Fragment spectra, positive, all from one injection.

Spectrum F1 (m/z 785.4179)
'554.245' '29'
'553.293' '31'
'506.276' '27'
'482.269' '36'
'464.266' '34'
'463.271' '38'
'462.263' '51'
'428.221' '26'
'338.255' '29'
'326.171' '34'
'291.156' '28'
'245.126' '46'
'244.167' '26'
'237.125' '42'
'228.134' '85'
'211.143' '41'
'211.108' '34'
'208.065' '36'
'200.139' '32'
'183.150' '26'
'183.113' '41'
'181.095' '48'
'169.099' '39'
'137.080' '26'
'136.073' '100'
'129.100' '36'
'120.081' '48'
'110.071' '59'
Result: Low-mass fragments fit 110.071 C5H8N3+. It comes off at 6.3 min.

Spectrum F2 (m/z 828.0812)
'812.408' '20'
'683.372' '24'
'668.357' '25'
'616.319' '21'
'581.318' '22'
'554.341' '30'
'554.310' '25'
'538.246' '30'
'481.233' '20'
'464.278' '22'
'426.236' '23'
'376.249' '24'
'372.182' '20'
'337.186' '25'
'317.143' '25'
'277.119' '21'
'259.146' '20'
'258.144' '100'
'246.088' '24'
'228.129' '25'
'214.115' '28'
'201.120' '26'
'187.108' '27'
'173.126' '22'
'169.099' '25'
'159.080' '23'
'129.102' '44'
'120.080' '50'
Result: Not annotated. It comes off at 6.6 min.

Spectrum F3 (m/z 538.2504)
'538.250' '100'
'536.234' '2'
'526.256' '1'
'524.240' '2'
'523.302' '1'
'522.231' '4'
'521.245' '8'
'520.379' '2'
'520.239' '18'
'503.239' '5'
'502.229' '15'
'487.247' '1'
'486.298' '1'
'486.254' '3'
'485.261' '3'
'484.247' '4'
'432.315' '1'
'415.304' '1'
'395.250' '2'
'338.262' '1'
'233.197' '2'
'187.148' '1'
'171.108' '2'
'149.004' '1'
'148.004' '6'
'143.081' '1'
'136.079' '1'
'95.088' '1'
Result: Precursor loses H2O to 520.239, 2 H2O to 502.229. Low-mass fragments fit 143.081 C6H11N2O2+. It comes off at 6.5 min.

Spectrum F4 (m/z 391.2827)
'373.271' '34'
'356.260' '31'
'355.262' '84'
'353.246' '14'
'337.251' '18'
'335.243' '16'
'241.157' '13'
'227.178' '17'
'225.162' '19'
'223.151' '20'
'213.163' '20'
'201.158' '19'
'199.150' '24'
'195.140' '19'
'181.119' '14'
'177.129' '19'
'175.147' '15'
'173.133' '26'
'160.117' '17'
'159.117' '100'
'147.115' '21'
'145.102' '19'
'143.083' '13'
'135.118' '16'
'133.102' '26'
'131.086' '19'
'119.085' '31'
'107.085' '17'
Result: Ion formula C24H39O4+; adduct and structure open. It comes off at 6.5 min.

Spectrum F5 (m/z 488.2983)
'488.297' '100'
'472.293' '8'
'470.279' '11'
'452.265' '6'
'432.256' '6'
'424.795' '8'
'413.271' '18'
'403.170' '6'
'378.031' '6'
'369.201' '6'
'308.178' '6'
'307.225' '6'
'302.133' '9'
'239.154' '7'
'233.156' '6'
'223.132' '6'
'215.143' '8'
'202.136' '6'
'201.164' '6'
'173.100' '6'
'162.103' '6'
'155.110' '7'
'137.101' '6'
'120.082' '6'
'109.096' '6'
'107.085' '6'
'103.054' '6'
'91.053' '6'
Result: Ion formula probably C26H43NNaO6+. It comes off at 6.2 min.

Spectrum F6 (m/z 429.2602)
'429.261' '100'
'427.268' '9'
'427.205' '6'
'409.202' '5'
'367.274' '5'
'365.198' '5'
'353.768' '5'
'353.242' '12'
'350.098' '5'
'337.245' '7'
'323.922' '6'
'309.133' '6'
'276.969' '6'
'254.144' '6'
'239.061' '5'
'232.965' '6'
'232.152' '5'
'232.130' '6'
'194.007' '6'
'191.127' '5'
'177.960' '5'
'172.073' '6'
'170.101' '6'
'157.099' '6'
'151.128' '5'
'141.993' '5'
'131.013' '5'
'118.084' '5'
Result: Ion formula C24H38NaO5+; adduct and structure open. A better scan would help confirm this. It comes off at 6.3 min.

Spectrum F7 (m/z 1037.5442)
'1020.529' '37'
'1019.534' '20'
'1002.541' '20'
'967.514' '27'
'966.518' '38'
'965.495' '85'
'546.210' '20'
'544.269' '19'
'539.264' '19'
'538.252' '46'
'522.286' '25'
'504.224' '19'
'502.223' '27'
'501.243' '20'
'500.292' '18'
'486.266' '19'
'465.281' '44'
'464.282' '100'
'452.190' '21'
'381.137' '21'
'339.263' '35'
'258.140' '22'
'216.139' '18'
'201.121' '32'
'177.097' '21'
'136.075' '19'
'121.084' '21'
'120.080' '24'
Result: Precursor loses H2O to 1019.534. It comes off at 6.6 min.

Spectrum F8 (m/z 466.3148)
'430.292' '10'
'414.291' '9'
'413.285' '27'
'412.282' '100'
'338.253' '25'
'337.250' '71' C24H33O+ loss of C2H11NO5
'321.250' '10'
'320.245' '9'
'319.239' '42'
'295.241' '10'
'241.194' '15' C18H25+
'241.157' '9' C17H21O+
'229.156' '10'
'227.178' '9'
'227.142' '28' C16H19O+
'225.164' '8' C17H21+
'223.148' '8' C17H19+
'213.162' '29' C16H21+
'211.147' '12' C16H19+
'209.132' '22' C16H17+
'199.144' '10'
'187.114' '8'
'161.134' '8'
'159.117' '11' C12H15+
'158.080' '14'
'157.101' '10' C12H13+
'133.104' '9'
'131.086' '8' C10H11+
Result: Likely glycocholic acid, CC(CCC(=O)NCC(=O)O)C1CCC2C3C(O)CC4CC(O)CCC4(C)C3CC(O)C12C (C26H43NO6, [M+H]+). It comes off at 6.2 min.
Structure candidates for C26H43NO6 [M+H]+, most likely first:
  glycocholic acid, CC(CCC(=O)NCC(=O)O)C1CCC2C3C(O)CC4CC(O)CCC4(C)C3CC(O)C12C (87%)
  none of these (13%)

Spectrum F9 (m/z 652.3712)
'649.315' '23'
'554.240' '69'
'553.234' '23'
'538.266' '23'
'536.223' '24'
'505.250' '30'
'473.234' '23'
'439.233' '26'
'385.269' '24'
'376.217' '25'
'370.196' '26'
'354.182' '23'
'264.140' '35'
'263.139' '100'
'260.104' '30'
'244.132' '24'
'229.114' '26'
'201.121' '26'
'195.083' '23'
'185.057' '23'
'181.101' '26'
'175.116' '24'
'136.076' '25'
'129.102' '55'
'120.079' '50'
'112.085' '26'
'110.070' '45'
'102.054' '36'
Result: Low-mass fragments fit 110.070 C5H8N3+, 102.054 C4H8NO2+. It comes off at 6.1 min.

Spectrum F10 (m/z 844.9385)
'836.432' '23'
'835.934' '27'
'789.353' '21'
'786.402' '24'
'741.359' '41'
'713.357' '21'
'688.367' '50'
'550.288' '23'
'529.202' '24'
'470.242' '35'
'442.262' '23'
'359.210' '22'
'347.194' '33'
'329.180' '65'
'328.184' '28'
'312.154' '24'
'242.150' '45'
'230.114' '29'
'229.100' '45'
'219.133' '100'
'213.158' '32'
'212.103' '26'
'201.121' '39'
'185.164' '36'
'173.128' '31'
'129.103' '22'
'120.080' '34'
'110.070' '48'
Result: Low-mass fragments fit 110.070 C5H8N3+. It comes off at 6.3 min.

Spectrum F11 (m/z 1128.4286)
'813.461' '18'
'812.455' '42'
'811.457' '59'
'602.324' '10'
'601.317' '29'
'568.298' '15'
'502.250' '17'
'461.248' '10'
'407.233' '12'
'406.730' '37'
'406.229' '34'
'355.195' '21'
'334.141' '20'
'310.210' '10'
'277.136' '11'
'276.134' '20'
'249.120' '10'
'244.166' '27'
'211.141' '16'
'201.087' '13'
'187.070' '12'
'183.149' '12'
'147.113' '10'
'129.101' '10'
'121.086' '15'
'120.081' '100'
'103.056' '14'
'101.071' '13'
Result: Low-mass fragments fit 101.071 C4H9N2O+. It comes off at 6.5 min.

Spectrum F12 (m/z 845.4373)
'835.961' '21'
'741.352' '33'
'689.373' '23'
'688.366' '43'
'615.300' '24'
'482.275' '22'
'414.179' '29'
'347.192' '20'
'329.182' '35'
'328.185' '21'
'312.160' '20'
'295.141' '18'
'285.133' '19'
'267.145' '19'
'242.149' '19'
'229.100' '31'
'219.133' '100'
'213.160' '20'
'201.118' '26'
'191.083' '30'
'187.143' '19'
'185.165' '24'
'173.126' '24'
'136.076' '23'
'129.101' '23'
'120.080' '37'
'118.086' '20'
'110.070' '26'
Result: Low-mass fragments fit 136.076 C8H10NO+, 118.086 C5H12NO2+, 110.070 C5H8N3+. It comes off at 6.2 min.

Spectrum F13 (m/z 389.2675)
'371.255' '28' C24H35O3+ loss of H2O
'353.247' '75' C24H33O2+ loss of 2 H2O
'335.235' '100' C24H31O+ loss of 3 H2O
'317.223' '47'
'293.188' '21' C21H25O+ loss of C3H12O3
'271.168' '23' C18H23O2+ loss of C6H14O2
'245.152' '25' C16H21O2+ loss of C8H16O2
'243.174' '26' C17H23O+ loss of C7H14O3
'235.149' '27'
'227.143' '34' C16H19O+ loss of C8H18O3
'225.164' '28' C17H21+ loss of C7H16O4
'223.146' '23'
'215.144' '21' C15H19O+ loss of C9H18O3
'213.167' '21'
'211.146' '31'
'209.132' '30' C16H17+ loss of C8H20O4
'199.145' '23'
'197.133' '29' C15H17+ loss of C9H20O4
'195.114' '18'
'193.120' '23'
'185.131' '20' C14H17+
'173.132' '22' C13H17+
'159.117' '41' C12H15+
'157.100' '34' C12H13+
'145.103' '28'
'133.100' '20' C10H13+
'119.086' '21' C9H11+
'107.084' '23' C8H11+
Result: Likely 7-Ketodeoxycholic acid, CC(CCC(=O)O)C1CCC2C3C(=O)CC4CC(O)CCC4(C)C3CC(O)C12C (C24H38O5, [M+H-H2O]+). It comes off at 6.3 min.
Structure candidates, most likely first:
  7-Ketodeoxycholic acid, CC(CCC(=O)O)C1CCC2C3C(=O)CC4CC(O)CCC4(C)C3CC(O)C12C as [M+H-H2O]+ (72%)
  9(11),(5beta)-Cholenic acid-3alpha-ol-12-one, CC(CCC(=O)O)C1CCC2C3CCC4CC(O)CCC4(C)C3=CC(=O)C12C as [M+H]+ (4%)
  none of these (24%)

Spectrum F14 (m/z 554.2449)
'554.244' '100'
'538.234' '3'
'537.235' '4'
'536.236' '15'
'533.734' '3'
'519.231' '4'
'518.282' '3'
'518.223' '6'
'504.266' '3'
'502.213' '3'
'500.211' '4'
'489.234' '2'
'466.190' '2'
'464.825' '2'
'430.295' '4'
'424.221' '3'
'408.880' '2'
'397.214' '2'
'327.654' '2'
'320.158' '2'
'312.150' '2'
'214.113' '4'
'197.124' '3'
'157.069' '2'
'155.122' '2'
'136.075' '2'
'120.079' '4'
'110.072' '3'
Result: Precursor loses H2O to 536.236, 2 H2O to 518.223. It comes off at 6.2 min.

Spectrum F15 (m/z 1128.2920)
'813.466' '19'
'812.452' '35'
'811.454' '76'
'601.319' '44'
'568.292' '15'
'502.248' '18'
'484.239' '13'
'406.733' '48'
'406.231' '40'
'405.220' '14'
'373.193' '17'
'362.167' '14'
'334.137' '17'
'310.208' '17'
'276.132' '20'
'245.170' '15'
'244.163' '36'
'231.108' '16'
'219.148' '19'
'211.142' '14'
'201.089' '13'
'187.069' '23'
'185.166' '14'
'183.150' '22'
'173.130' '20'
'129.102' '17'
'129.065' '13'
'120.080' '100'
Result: Low-mass fragments fit 129.065 C5H9N2O2+. It comes off at 6.7 min.

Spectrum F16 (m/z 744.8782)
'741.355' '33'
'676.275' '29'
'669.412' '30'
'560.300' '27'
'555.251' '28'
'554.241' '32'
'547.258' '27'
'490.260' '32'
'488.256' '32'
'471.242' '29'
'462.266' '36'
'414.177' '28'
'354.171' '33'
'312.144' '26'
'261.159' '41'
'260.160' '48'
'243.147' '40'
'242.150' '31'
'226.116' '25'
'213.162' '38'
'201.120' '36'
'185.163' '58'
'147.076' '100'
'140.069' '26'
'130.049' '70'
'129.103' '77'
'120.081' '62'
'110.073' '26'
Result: Low-mass fragments fit 147.076 C5H11N2O3+, 130.049 C5H8NO3+. It comes off at 6.0 min.

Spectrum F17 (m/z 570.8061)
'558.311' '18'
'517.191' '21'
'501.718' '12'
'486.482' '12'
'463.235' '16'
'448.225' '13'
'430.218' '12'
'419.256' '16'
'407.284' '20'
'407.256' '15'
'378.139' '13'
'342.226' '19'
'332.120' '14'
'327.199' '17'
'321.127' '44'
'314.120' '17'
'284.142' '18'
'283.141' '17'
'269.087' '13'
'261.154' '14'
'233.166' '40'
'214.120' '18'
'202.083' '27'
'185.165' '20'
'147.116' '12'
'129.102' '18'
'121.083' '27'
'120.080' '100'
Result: Low-mass fragments fit 147.116 C11H15+. It comes off at 6.7 min.

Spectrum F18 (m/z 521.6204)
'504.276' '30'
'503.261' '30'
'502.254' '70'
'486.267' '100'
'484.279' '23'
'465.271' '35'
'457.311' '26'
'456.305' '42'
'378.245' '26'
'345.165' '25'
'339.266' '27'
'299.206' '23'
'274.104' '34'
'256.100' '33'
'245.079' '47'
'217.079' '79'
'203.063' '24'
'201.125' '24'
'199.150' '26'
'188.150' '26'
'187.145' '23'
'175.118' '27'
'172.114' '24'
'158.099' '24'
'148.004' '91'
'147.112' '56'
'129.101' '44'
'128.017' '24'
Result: Low-mass fragments fit 147.112 C6H15N2O2+. It comes off at 6.0 min.

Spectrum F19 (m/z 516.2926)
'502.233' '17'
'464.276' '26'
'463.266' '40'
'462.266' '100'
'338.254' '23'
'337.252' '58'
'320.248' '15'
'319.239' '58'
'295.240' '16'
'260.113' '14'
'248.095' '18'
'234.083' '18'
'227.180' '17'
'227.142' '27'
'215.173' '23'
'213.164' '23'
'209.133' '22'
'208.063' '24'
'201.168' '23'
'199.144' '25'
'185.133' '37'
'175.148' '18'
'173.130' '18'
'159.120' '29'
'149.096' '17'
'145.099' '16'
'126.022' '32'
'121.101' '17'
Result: Low-mass fragments fit 121.101 C9H13+. It comes off at 6.7 min.

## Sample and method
Species: Mus musculus
MS platform: maXis
Preparation in this study: Aqueous and organic extraction fractions; LC-MS on a Bruker maXis QTOF.
Run details: extract: aqueous
Study: Mouse dataset
Repository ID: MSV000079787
